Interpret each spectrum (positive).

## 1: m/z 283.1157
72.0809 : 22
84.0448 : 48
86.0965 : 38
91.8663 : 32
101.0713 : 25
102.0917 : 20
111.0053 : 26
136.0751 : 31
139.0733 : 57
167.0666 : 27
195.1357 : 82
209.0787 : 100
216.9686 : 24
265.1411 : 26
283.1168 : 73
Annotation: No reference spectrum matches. Formula candidates: C10H15N6O4+ (63% of fragment height). Fragments with one fitting formula: 102.0917 C5H12NO+, 101.0713 C4H9N2O+, 86.0965 C5H12N+, 84.0448 C4H6NO+, 72.0809 C4H10N+. Possible markers: 86.0965 (leucine or isoleucine immonium), 84.0448 (glutamate or glutamine fragment). Eluted at 2.7 min.

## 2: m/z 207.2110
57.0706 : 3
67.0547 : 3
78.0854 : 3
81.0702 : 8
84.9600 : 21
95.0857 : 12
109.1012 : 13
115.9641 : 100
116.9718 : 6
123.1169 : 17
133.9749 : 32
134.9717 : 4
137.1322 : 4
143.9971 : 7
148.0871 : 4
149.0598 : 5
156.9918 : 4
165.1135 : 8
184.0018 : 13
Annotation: Tentative composition C15H27+. The call may need more than this one scan. Some main peaks are unassigned, so the spectrum may be mixed. Eluted at 7.5 min.

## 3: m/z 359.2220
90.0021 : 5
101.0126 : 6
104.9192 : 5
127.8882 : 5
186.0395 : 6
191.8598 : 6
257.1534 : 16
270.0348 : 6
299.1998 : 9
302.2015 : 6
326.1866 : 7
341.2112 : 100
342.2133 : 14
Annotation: Tentative composition C22H31O4+. Another ion of the same compound would help confirm this. Estimated probability 0.62. Eluted at 7.9 min.
Assigned peaks: 341.2112 = C22H29O3+ loss of H2O | 299.1998 = C20H27O2+ loss of C2H4O2 | 257.1534 = C17H21O2+

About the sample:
Source: Pseudomonas psychrophila
Mass spectrometer: Q Exactive
Study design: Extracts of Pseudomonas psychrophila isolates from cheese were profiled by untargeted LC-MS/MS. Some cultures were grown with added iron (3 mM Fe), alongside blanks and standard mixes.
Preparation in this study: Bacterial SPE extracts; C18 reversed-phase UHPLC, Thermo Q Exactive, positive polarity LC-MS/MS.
Method: C18 RP, positive, Q Exactive
Project: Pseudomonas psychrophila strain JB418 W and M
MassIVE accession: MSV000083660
